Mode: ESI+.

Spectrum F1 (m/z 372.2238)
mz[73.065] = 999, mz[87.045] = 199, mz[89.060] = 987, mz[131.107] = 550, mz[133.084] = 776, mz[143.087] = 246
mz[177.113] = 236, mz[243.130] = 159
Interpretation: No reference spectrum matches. Formula: undetermined. By mass alone: 131.107 C7H15O2+, 89.060 C4H9O2+, 87.045 C4H7O2+, 73.065 C4H9O+. RT 259 s.

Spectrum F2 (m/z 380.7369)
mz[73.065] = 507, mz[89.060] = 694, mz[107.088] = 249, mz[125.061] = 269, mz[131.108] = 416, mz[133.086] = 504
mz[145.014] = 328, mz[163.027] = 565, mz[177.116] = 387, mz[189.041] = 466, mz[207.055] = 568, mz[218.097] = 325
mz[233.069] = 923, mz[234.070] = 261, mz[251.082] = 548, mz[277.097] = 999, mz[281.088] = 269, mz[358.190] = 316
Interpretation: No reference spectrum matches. Formula: undetermined. By mass alone: 89.060 C4H9O2+, 73.065 C4H9O+. RT 259 s.

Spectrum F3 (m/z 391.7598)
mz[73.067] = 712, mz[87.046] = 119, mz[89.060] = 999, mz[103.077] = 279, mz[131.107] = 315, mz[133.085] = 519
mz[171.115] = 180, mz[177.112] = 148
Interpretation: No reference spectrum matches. Formula: undetermined. By mass alone: 131.107 C7H15O2+, 89.060 C4H9O2+. RT 263 s.

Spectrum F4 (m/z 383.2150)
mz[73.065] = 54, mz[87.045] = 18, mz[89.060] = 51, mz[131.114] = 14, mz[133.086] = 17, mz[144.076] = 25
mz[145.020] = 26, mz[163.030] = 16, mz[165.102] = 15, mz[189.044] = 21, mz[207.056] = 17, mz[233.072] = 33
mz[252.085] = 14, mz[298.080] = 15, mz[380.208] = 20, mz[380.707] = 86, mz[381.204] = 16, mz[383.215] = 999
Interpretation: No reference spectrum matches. Formula: undetermined. By mass alone: 165.102 C9H13N2O+, 133.086 C6H13O3+, 89.060 C4H9O2+, 73.065 C4H9O+. RT 258 s.

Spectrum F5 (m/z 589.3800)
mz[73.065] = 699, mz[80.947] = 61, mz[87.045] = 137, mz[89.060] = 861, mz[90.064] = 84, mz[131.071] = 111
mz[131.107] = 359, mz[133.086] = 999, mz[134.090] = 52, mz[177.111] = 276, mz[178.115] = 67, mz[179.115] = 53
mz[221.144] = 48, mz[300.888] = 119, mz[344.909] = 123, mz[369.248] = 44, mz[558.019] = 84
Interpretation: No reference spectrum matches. Formula: undetermined. By mass alone: 133.086 C6H13O3+, 131.107 C7H15O2+, 89.060 C4H9O2+, 73.065 C4H9O+. RT 249 s.

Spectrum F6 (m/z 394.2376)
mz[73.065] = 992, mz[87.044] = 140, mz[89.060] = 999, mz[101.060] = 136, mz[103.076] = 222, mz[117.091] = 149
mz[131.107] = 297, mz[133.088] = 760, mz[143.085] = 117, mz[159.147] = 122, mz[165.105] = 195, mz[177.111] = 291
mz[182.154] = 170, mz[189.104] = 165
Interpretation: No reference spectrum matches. Formula: undetermined. By mass alone: 131.107 C7H15O2+, 117.091 C6H13O2+, 103.076 C5H11O2+, 101.060 C5H9O2+, 89.060 C4H9O2+, 87.044 C4H7O2+, 73.065 C4H9O+. RT 262 s.

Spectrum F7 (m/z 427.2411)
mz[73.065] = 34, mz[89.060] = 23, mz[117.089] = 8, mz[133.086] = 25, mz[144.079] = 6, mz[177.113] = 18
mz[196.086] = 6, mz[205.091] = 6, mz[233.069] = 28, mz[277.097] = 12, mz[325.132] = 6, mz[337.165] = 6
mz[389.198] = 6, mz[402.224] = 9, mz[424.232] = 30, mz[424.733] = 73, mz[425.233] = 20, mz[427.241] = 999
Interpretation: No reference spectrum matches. Formula: undetermined. By mass alone: 89.060 C4H9O2+, 73.065 C4H9O+. RT 265 s.

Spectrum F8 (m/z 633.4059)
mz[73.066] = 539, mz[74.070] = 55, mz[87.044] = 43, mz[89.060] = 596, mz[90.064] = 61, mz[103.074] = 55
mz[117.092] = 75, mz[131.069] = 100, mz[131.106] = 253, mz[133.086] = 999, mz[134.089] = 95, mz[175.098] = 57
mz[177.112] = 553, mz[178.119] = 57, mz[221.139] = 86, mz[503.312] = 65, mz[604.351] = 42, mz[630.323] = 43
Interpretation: Ion formula probably C29H61O14+. RT 253 s.
Fragment ions: 73.066 C4H9O+; 87.044 C4H7O2+; 89.060 C4H9O2+; 117.092 C6H13O2+; 131.106 C7H15O2+; 133.086 C6H13O3+; 175.098 C8H15O4+; 177.112 C8H17O4+; 221.139 C10H21O5+

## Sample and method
Source given for the study: Marine Sediment
Acquired on: impact
Study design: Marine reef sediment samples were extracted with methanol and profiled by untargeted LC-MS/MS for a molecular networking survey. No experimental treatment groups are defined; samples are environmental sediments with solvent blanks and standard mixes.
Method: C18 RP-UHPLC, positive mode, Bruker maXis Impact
Extract: 50% methanol
Material: marine reef sediment
Data set: SEED Sediment Samples Dec 2018
Keywords: Marine Sediment, Reef, Soil
